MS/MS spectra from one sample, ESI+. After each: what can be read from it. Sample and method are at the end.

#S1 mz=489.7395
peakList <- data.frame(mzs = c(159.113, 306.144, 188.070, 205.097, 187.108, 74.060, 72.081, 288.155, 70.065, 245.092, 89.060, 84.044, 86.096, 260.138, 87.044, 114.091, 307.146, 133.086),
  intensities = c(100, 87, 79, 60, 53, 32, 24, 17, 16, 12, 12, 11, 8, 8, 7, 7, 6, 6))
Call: Low-mass fragments fit 159.113 C7H15N2O2+, 114.091 C6H12NO+, 89.060 C4H9O2+, 87.044 C4H7O2+, 86.096 C5H12N+, 84.044 C4H6NO+, 74.060 C3H8NO+, 72.081 C4H10N+, 70.065 C4H8N+. Possible markers: 70.065 (proline immonium). Retention 2.9 min.

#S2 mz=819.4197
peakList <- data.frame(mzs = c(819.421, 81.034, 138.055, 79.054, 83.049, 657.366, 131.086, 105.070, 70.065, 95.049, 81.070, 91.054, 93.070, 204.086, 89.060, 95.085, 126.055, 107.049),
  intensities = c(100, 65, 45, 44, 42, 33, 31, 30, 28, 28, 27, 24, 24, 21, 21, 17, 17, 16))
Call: Mass differences fit C6H10O5 to 657.366. Low-mass fragments fit 138.055 C7H8NO2+, 131.086 C10H11+, 107.049 C7H7O+, 105.070 C8H9+, 95.085 C7H11+, 95.049 C6H7O+, 93.070 C7H9+, 91.054 C7H7+, 89.060 C4H9O2+, 83.049 C5H7O+, 81.070 C6H9+, 81.034 C5H5O+, 79.054 C6H7+, 70.065 C4H8N+. Possible markers: 91.054 (benzyl or tropylium), 89.060 (polyethylene glycol unit), 70.065 (proline immonium). Retention 2.9 min.

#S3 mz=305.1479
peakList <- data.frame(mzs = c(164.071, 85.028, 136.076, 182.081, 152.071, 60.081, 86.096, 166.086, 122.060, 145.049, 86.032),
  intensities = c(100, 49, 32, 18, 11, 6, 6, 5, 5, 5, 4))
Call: Tentative composition C16H21N2O4+. Estimated probability 0.53. Retention 2.9 min.
Assigned peaks: 60.081 C3H10N+ | 85.028 C4H5O2+ | 86.096 C5H12N+ | 122.060 C7H8NO+ loss of C9H13NO3 | 136.076 C8H10NO+ loss of C8H11NO3 | 145.049 C6H9O4+ loss of C10H12N2 | 152.071 C8H10NO2+ loss of C8H11NO2 | 164.071 C9H10NO2+ loss of C7H11NO2 | 166.086 C9H12NO2+ loss of C7H9NO2 | 182.081 C9H12NO3+ loss of C7H9NO

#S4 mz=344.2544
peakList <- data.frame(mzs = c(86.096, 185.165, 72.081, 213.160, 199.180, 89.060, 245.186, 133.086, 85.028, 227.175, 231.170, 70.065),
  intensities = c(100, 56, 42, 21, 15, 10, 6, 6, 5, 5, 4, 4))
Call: Tentatively Val-Leu-Ile, CCC(C)C(NC(=O)C(CC(C)C)NC(=O)C(N)C(C)C)C(=O)O or a related isomer (C17H33N3O4, [M+H]+). Estimated probability 0.52. Retention 3.0 min.
Assigned peaks: 70.065 C4H8N+ | 72.081 C4H10N+ | 85.028 C4H5O2+ | 86.096 C5H12N+ | 185.165 C10H21N2O+ loss of C7H13NO3 | 199.180 C11H23N2O+ loss of C6H11NO3 | 213.160 C11H21N2O2+ loss of C6H13NO2 | 227.175 C12H23N2O2+ loss of C5H11NO2 | 231.170 C11H23N2O3+ loss of C6H11NO | 245.186 C12H25N2O3+ loss of C5H9NO
Ranked candidates for C17H33N3O4 [M+H]+: 6% Val-Ile-Ile, CCC(C)C(NC(=O)C(NC(=O)C(N)C(C)C)C(C)CC)C(=O)O | 4% Val-Ile-Leu, CCC(C)C(NC(=O)C(N)C(C)C)C(=O)NC(CC(C)C)C(=O)O | 3% Val-Leu-Ile, CCC(C)C(NC(=O)C(CC(C)C)NC(=O)C(N)C(C)C)C(=O)O | 87% not listed

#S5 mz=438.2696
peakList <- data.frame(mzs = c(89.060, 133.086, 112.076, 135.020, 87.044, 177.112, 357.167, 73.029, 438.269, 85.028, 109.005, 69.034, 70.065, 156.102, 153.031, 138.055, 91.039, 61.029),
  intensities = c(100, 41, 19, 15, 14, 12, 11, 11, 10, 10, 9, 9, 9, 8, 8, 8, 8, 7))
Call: Ranked ion formulas (unconfirmed): C20H40NO9+, score 0.44. Low-mass fragments fit 156.102 C8H14NO2+, 138.055 C7H8NO2+, 112.076 C6H10NO+, 91.039 C3H7O3+, 89.060 C4H9O2+, 87.044 C4H7O2+, 85.028 C4H5O2+, 73.029 C3H5O2+, 70.065 C4H8N+, 69.034 C4H5O+, 61.029 C2H5O2+. Possible markers: 89.060 (polyethylene glycol unit). Retention 3.0 min.

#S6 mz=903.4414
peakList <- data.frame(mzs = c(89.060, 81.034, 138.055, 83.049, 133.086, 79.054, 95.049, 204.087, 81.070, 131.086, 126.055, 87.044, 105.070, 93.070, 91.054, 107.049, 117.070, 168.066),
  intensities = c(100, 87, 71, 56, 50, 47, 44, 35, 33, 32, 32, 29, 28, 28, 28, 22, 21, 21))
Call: Low-mass fragments fit 168.066 C8H10NO3+, 138.055 C7H8NO2+, 131.086 C10H11+, 126.055 C6H8NO2+, 117.070 C9H9+, 107.049 C7H7O+, 105.070 C8H9+, 95.049 C6H7O+, 93.070 C7H9+, 91.054 C7H7+, 89.060 C4H9O2+, 87.044 C4H7O2+, 83.049 C5H7O+, 81.070 C6H9+, 81.034 C5H5O+, 79.054 C6H7+. Possible markers: 91.054 (benzyl or tropylium), 89.060 (polyethylene glycol unit). Retention 3.0 min.

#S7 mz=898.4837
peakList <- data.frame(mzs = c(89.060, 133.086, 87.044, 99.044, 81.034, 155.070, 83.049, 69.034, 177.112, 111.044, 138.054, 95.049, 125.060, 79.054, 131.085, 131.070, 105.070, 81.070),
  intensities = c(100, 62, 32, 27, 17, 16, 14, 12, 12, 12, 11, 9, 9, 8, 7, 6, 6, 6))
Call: Low-mass fragments fit 155.070 C8H11O3+, 131.085 C10H11+, 131.070 C6H11O3+, 125.060 C7H9O2+, 111.044 C6H7O2+, 105.070 C8H9+, 99.044 C5H7O2+, 95.049 C6H7O+, 89.060 C4H9O2+, 87.044 C4H7O2+, 83.049 C5H7O+, 81.070 C6H9+, 81.034 C5H5O+, 79.054 C6H7+, 69.034 C4H5O+. Possible markers: 89.060 (polyethylene glycol unit). Retention 3.0 min.

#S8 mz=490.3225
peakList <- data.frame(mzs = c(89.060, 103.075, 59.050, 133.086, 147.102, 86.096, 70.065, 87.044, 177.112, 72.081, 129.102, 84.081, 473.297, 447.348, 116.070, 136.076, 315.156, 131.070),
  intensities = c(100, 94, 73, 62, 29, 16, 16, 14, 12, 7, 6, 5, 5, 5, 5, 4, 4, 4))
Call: Likely COCCOCCOCCOCCOCCOCCOCCOCCOCCOCCO (C21H44O11, [M+NH4]+). Estimated probability 0.72. Retention 3.0 min.
Assigned peaks: 59.050 C3H7O+ | 87.044 C4H7O2+ | 89.060 C4H9O2+ | 103.075 C5H11O2+ (piece *CCOCCOC) | 131.070 C6H11O3+ | 147.102 C7H15O3+ (piece *CCOCCOCCOC) | 177.112 C8H17O4+ | 473.297 C21H45O11+ loss of NH3
Ranked candidates for C21H44O11 [M+NH4]+: 72% COCCOCCOCCOCCOCCOCCOCCOCCOCCOCCO | 28% not listed

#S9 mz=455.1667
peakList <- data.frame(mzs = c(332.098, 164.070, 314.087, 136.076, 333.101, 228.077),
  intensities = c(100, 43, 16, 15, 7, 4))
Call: Low-mass fragments fit 136.076 C8H10NO+. Retention 3.1 min.

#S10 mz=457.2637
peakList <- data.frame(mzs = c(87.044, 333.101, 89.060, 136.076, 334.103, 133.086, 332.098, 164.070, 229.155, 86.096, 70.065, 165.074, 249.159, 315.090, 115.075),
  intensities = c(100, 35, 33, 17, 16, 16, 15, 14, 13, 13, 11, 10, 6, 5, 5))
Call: Tentative composition C21H37N4O7+. This scan alone may not settle the call. Estimated probability 0.77. Retention 3.1 min.
Assigned peaks: 70.065 C4H8N+ | 86.096 C5H12N+ | 87.044 C4H7O2+ | 89.060 C4H9O2+ | 115.075 C6H11O2+ | 136.076 C8H10NO+ | 164.070 C9H10NO2+ | 229.155 C11H21N2O3+ | 249.159 C14H21N2O2+

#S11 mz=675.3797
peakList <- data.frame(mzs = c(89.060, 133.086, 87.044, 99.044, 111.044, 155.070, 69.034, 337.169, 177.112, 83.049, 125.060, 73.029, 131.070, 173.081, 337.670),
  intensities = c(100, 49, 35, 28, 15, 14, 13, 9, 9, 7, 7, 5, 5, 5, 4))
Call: Tentative composition C30H59O16+. Estimated probability 0.72. Retention 3.1 min.
Assigned peaks: 69.034 C4H5O+ | 73.029 C3H5O2+ | 83.049 C5H7O+ | 87.044 C4H7O2+ | 89.060 C4H9O2+ | 99.044 C5H7O2+ | 111.044 C6H7O2+ | 125.060 C7H9O2+ | 131.070 C6H11O3+ | 155.070 C8H11O3+ | 173.081 C8H13O4+ | 177.112 C8H17O4+

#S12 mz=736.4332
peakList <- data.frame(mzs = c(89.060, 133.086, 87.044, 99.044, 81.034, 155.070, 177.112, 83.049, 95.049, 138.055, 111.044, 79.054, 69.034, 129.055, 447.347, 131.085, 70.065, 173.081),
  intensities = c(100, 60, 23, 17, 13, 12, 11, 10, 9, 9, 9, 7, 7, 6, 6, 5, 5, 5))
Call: C32H66NO17+; most likely C32H62O17 as [M+NH4]+. No structure assigned. Estimated probability 0.85. Retention 3.1 min.
Assigned peaks: 69.034 C4H5O+ | 79.054 C6H7+ | 81.034 C5H5O+ | 83.049 C5H7O+ | 87.044 C4H7O2+ | 89.060 C4H9O2+ | 95.049 C6H7O+ | 99.044 C5H7O2+ | 111.044 C6H7O2+ | 129.055 C6H9O3+ | 131.085 C10H11+ | 155.070 C8H11O3+ | 173.081 C8H13O4+ | 177.112 C8H17O4+
Ranked candidates for C32H62O17 [M+NH4]+: 12% OCCOCCOCCOCCOCCOCCOCCOC1COC2C(OCCOCCOCCOCCOCCOCCO)COC12 (in silico) | 88% not listed

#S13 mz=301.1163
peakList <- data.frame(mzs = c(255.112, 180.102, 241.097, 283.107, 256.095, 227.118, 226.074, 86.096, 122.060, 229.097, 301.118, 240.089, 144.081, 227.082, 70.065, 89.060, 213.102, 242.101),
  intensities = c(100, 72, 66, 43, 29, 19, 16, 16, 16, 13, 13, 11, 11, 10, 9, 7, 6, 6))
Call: C16H17N2O4+; most likely C16H16N2O4 as [M+H]+. No structure assigned. Estimated probability 0.87. Retention 3.1 min.
Assigned peaks: 70.065 C4H8N+ | 122.060 C7H8NO+ loss of C9H9NO3 | 144.081 C10H10N+ loss of C6H7NO4 | 180.102 C10H14NO2+ loss of C6H3NO2 | 213.102 C13H13N2O+ loss of C3H4O3 | 226.074 C13H10N2O2+• | 227.082 C13H11N2O2+ loss of C3H6O2 | 227.118 C14H15N2O+ loss of C2H2O3 | 229.097 C13H13N2O2+ loss of C3H4O2 | 240.089 C14H12N2O2+• | 241.097 C14H13N2O2+ loss of C2H4O2 | 255.112 C15H15N2O2+ loss of CH2O2 | 283.107 C16H15N2O3+ loss of H2O | 301.118 precursor

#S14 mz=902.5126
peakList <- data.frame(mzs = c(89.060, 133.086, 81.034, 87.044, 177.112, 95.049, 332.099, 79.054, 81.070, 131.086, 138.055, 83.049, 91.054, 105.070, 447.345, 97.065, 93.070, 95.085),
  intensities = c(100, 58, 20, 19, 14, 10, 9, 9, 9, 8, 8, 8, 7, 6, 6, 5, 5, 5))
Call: C38H80NO22+; most likely C19H38O11 as [2M+NH4]+. No structure assigned. Another ion of the same compound would help confirm this. Estimated probability 0.74. Retention 3.1 min.
Assigned peaks: 79.054 C6H7+ | 81.034 C5H5O+ | 81.070 C6H9+ | 83.049 C5H7O+ | 87.044 C4H7O2+ | 89.060 C4H9O2+ | 91.054 C7H7+ | 93.070 C7H9+ | 95.049 C6H7O+ | 95.085 C7H11+ | 97.065 C6H9O+ | 105.070 C8H9+ | 131.086 C10H11+ | 138.055 C7H8NO2+ | 177.112 C8H17O4+ | 447.345 C28H47O4+

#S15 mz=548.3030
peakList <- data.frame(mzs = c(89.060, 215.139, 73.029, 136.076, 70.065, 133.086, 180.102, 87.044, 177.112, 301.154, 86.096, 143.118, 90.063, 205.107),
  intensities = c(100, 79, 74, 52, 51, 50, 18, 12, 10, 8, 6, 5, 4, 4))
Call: Low-mass fragments fit 143.118 C7H15N2O+, 136.076 C8H10NO+, 89.060 C4H9O2+, 87.044 C4H7O2+, 86.096 C5H12N+, 73.029 C3H5O2+, 70.065 C4H8N+. Possible markers: 136.076 (tyrosine immonium), 89.060 (polyethylene glycol unit), 70.065 (proline immonium). Retention 3.1 min.

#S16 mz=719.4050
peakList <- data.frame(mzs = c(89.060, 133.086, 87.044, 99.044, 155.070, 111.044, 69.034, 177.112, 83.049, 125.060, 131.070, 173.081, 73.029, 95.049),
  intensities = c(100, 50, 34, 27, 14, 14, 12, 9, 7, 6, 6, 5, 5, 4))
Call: Tentative composition C32H63O17+. Another ion of the same compound would help confirm this. Estimated probability 0.75. Retention 3.1 min.
Assigned peaks: 69.034 C4H5O+ | 73.029 C3H5O2+ | 83.049 C5H7O+ | 87.044 C4H7O2+ | 89.060 C4H9O2+ | 95.049 C6H7O+ | 99.044 C5H7O2+ | 111.044 C6H7O2+ | 125.060 C7H9O2+ | 131.070 C6H11O3+ | 155.070 C8H11O3+ | 173.081 C8H13O4+ | 177.112 C8H17O4+

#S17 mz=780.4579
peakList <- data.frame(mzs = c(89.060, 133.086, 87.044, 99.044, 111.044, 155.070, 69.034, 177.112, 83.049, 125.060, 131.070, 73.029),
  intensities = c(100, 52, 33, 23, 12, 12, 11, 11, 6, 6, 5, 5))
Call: Low-mass fragments fit 155.070 C8H11O3+, 131.070 C6H11O3+, 125.060 C7H9O2+, 111.044 C6H7O2+, 99.044 C5H7O2+, 89.060 C4H9O2+, 87.044 C4H7O2+, 83.049 C5H7O+, 73.029 C3H5O2+, 69.034 C4H5O+. Possible markers: 89.060 (polyethylene glycol unit). Retention 3.2 min.

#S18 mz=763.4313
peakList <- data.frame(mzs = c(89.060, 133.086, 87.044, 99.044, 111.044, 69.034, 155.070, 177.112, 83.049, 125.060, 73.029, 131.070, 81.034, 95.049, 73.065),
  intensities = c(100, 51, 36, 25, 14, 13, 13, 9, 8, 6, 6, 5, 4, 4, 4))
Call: Low-mass fragments fit 155.070 C8H11O3+, 131.070 C6H11O3+, 125.060 C7H9O2+, 111.044 C6H7O2+, 99.044 C5H7O2+, 89.060 C4H9O2+, 87.044 C4H7O2+, 83.049 C5H7O+, 73.029 C3H5O2+, 69.034 C4H5O+. Possible markers: 89.060 (polyethylene glycol unit). Retention 3.2 min.

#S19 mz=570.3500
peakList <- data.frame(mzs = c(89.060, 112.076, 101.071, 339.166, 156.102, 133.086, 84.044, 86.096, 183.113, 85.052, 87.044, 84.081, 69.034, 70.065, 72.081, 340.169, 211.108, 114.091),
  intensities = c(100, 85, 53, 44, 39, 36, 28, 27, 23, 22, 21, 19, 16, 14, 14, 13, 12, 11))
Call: Ranked ion formulas (unconfirmed): C27H48N5O8+, score 0.20. Low-mass fragments fit 156.102 C8H14NO2+, 114.091 C6H12NO+, 112.076 C6H10NO+, 101.071 C4H9N2O+, 89.060 C4H9O2+, 87.044 C4H7O2+, 86.096 C5H12N+, 84.081 C5H10N+, 84.044 C4H6NO+, 72.081 C4H10N+, 70.065 C4H8N+, 69.034 C4H5O+. Possible markers: 89.060 (polyethylene glycol unit), 86.096 (leucine or isoleucine immonium), 84.081 (lysine or pipecolate immonium). Retention 3.2 min.

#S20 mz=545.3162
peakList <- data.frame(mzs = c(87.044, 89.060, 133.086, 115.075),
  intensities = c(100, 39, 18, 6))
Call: Tentative composition C24H49O13+. Estimated probability 0.83. Retention 3.3 min.
Assigned peaks: 87.044 C4H7O2+ | 89.060 C4H9O2+ | 115.075 C6H11O2+

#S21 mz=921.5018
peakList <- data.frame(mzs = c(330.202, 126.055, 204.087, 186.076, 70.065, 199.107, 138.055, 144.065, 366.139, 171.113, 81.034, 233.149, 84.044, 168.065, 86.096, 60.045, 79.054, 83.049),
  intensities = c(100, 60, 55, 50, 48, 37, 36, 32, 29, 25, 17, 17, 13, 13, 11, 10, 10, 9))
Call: Low-mass fragments fit 171.113 C8H15N2O2+, 168.065 C8H10NO3+, 144.065 C6H10NO3+, 138.055 C7H8NO2+, 126.055 C6H8NO2+, 86.096 C5H12N+, 84.044 C4H6NO+, 83.049 C5H7O+, 81.034 C5H5O+, 79.054 C6H7+, 70.065 C4H8N+, 60.045 C2H6NO+. Possible markers: 70.065 (proline immonium). Retention 3.3 min.

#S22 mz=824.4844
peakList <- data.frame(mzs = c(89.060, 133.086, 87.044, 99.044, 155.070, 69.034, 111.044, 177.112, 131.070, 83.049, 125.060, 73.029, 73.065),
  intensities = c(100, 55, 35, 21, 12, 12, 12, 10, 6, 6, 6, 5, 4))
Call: Tentative composition C36H74NO19+. Estimated probability 0.59. Retention 3.3 min.
Assigned peaks: 69.034 C4H5O+ | 73.029 C3H5O2+ | 73.065 C4H9O+ | 83.049 C5H7O+ | 87.044 C4H7O2+ | 89.060 C4H9O2+ | 99.044 C5H7O2+ | 111.044 C6H7O2+ | 125.060 C7H9O2+ | 131.070 C6H11O3+ | 155.070 C8H11O3+ | 177.112 C8H17O4+
Ranked candidates for C36H70O19 [M+NH4]+: 9% OCCOCCOCCOCCOCCOCCOCCOCCOC1COC2C(OCCOCCOCCOCCOCCOCCOCCO)COC12 (in silico) | 3% OCCOCCOCCOCCOCCOCCOCCOCCOCCOC1COC2C(OCCOCCOCCOCCOCCOCCO)COC12 (in silico) | 88% not listed

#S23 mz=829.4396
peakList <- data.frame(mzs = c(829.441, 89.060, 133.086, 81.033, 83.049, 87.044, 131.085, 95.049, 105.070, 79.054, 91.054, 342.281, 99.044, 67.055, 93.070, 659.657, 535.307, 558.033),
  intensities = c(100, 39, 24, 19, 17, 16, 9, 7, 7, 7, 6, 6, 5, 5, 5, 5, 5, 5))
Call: Low-mass fragments fit 131.085 C10H11+, 105.070 C8H9+, 99.044 C5H7O2+, 95.049 C6H7O+, 93.070 C7H9+, 91.054 C7H7+, 89.060 C4H9O2+, 87.044 C4H7O2+, 83.049 C5H7O+, 81.033 C5H5O+, 79.054 C6H7+, 67.055 C5H7+. Possible markers: 91.054 (benzyl or tropylium), 89.060 (polyethylene glycol unit). Retention 3.3 min.

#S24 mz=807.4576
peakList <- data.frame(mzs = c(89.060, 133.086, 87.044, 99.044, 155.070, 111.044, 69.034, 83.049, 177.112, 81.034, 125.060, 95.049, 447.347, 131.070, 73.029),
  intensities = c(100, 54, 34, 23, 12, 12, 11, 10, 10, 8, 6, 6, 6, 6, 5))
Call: Low-mass fragments fit 155.070 C8H11O3+, 131.070 C6H11O3+, 125.060 C7H9O2+, 111.044 C6H7O2+, 99.044 C5H7O2+, 95.049 C6H7O+, 89.060 C4H9O2+, 87.044 C4H7O2+, 83.049 C5H7O+, 81.034 C5H5O+, 73.029 C3H5O2+, 69.034 C4H5O+. Possible markers: 89.060 (polyethylene glycol unit). Retention 3.3 min.

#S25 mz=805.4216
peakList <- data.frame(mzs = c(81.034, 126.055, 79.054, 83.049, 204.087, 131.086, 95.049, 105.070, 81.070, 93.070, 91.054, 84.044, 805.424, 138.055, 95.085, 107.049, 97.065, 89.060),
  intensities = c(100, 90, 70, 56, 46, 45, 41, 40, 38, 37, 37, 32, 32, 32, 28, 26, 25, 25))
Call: Low-mass fragments fit 138.055 C7H8NO2+, 131.086 C10H11+, 126.055 C6H8NO2+, 107.049 C7H7O+, 105.070 C8H9+, 97.065 C6H9O+, 95.085 C7H11+, 95.049 C6H7O+, 93.070 C7H9+, 91.054 C7H7+, 89.060 C4H9O2+, 84.044 C4H6NO+, 83.049 C5H7O+, 81.070 C6H9+, 81.034 C5H5O+, 79.054 C6H7+. Possible markers: 91.054 (benzyl or tropylium), 89.060 (polyethylene glycol unit), 84.044 (glutamate or glutamine fragment). Retention 3.3 min.

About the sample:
Organism: Homo sapiens
Mass spectrometer: Q Exactive
Study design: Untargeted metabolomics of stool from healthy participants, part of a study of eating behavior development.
Clinical group: healthy
Method: C18 RP-UHPLC, Q Exactive, positive mode
Extract: ethanol-water (9:1)
Material: stool
Title: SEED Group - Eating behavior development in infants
